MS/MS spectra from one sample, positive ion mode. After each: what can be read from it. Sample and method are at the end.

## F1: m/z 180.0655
94.0651,999(C6H8N+ (C3H2O3 lost)) 180.0658,586(C9H10NO3+ precursor) 136.0756,122(C8H10NO+ (CO2 lost)) 138.0551,76(C7H8NO2+ (C2H2O lost)) 94.0289,71(C5H4NO+ (C4H6O2 lost)) 87.0443,66(C4H7O2+ (C5H3NO lost)) 145.8665,64 161.1338,57
ID: [M+H]+ of C9H9NO3, probably 4-Acetamidobenzoic acid, CC(=O)Nc1ccc(C(=O)O)cc1. Eluted at 2.0 min.
Ranked candidates for C9H9NO3 [M+H]+: 4-Acetamidobenzoic acid, CC(=O)Nc1ccc(C(=O)O)cc1 0.82; none of these 0.18

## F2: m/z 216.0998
157.0262,999(C8H6NaO2+ (C3H9N lost)) 216.0996,160(C11H15NNaO2+ precursor) 144.0810,131(C10H10N+ (CH5NaO2 lost)) 198.1489,127 134.0883,64 152.1035,54
ID: Likely formula C11H15NO2 ([M+Na]+, ion C11H15NNaO2+). Eluted at 2.0 min.

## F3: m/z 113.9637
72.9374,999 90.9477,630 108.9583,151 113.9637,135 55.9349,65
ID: Reads as iron adduct ion (FeC2H4NO+). Eluted at 2.1 min.

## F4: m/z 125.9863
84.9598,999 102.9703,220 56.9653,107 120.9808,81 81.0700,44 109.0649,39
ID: Reads as calcium adduct ion (CaC3H4NO2+). Eluted at 2.2 min.

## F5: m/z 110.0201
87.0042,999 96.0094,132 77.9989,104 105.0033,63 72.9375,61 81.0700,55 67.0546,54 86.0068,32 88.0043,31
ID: Reads as magnesium adduct ion (MgC2H4N3O+). A better scan would help confirm this. Eluted at 2.2 min.

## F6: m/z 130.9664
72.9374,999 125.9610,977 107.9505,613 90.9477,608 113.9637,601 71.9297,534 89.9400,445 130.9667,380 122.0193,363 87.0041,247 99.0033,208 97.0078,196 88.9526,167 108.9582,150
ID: Reads as inorganic or metal-containing ion. Eluted at 2.3 min.

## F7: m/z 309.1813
309.1819,999(C16H25N2O4+ precursor) 209.1282,145(C11H17N2O2+ (C5H8O2 lost)) 101.0599,68(C5H9O2+) 55.0546,58(C4H7+) 251.1220,49 58.0900,46 53.9766,43 50.9764,41
ID: Likely formula C16H24N2O4 ([M+H]+, ion C16H25N2O4+). A better scan would help confirm this. Eluted at 2.3 min.

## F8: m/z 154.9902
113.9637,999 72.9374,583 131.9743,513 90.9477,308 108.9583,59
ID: Reads as inorganic or metal-containing ion. Eluted at 2.4 min.

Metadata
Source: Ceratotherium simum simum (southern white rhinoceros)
MS platform: Q Exactive
Sex: female
Latitude and longitude as deposited: 32.88 N, 117.23 W
Extract: methanol-water (1:1)
Method: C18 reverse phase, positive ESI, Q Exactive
Material: feces
Health: healthy
Setting: zoo
Title: SD Zoo - Rhino fecal samples 2019
Accession: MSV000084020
